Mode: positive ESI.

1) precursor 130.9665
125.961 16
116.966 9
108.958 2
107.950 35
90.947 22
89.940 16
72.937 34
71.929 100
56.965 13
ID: Reads as inorganic or metal-containing ion. Observed at 49 s.

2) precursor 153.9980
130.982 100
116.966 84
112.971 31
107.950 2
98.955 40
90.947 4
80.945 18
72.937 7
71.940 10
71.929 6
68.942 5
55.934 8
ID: Reads as inorganic or metal-containing ion. Observed at 38 s.

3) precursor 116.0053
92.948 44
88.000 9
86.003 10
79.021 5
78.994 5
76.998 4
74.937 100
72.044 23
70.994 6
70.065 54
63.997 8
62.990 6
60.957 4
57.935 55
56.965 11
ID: Reads as inorganic or metal-containing ion. Observed at 52 s.

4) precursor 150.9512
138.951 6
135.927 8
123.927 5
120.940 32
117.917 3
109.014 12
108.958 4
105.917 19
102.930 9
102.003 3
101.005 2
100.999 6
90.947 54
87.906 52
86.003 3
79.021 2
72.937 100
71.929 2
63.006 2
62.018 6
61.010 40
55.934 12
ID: Reads as inorganic or metal-containing ion. Observed at 52 s.

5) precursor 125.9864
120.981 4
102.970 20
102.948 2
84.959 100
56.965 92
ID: Reads as calcium adduct ion (CaC3H4NO2+). Observed at 38 s.

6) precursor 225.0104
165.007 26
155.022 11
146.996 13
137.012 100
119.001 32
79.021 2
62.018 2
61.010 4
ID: Reads as calcium adduct ion (CaC5H13O5S+). Observed at 53 s.

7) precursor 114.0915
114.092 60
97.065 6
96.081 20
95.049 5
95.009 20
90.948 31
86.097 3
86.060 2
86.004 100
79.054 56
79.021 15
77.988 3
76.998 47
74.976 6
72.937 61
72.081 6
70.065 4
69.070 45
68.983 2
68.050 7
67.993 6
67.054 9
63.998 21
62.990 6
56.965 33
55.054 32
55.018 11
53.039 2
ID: The ion is C6H12NO+. This scan alone may not settle the call. Some main peaks are unassigned, so the spectrum may be mixed. Observed at 50 s.

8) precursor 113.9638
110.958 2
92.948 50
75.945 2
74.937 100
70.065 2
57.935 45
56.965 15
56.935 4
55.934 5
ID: Reads as inorganic or metal-containing ion. Observed at 41 s.

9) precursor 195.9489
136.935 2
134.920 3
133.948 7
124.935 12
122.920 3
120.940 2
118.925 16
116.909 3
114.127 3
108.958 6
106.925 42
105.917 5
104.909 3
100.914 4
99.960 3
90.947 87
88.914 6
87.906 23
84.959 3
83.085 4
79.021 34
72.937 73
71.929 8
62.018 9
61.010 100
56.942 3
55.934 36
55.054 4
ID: Reads as inorganic or metal-containing ion. Observed at 52 s.

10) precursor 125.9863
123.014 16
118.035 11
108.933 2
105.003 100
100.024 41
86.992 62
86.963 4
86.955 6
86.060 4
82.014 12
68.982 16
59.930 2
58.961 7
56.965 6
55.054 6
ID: Reads as magnesium adduct ion (MgC3H4NOS+). Observed at 44 s.

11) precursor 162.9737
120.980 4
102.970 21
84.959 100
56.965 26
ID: Reads as inorganic or metal-containing ion. Observed at 51 s.

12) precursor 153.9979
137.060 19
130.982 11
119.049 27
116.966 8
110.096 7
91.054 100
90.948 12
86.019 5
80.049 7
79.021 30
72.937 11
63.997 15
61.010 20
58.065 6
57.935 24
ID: Reads as inorganic or metal-containing ion. This scan alone may not settle the call. Observed at 49 s.

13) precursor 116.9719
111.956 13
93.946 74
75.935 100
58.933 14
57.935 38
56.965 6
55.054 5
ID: Reads as inorganic or metal-containing ion. Observed at 44 s.

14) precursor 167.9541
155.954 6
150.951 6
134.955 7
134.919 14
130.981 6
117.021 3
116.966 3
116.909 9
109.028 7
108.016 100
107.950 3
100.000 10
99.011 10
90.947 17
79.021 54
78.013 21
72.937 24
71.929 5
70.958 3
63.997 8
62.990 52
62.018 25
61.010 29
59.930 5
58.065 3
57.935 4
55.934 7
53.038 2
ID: Reads as inorganic or metal-containing ion. This scan alone may not settle the call. Observed at 50 s.

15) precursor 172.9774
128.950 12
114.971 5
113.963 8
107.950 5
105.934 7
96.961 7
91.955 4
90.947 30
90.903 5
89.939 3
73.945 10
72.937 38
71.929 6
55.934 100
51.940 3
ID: Reads as inorganic or metal-containing ion. Observed at 38 s.

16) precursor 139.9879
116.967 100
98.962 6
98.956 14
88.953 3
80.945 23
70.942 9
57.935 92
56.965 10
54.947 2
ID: Reads as inorganic or metal-containing ion. Observed at 41 s.

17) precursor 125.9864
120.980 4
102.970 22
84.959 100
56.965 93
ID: Reads as inorganic or metal-containing ion. Observed at 44 s.

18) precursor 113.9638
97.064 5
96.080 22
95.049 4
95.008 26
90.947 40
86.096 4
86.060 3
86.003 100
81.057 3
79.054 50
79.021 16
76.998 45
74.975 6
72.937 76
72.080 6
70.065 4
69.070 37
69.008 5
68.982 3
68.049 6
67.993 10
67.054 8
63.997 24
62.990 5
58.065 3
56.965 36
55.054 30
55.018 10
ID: Reads as iron adduct ion (FeC2H4NO+). This scan alone may not settle the call. Observed at 50 s.

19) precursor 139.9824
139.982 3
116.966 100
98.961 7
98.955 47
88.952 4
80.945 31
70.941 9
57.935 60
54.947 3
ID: Reads as inorganic or metal-containing ion. Observed at 41 s.

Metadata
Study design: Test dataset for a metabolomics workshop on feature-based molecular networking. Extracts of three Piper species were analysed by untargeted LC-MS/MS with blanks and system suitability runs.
Method: Orbitrap ID-X, LC-MS/MS
Run type: blank
Project: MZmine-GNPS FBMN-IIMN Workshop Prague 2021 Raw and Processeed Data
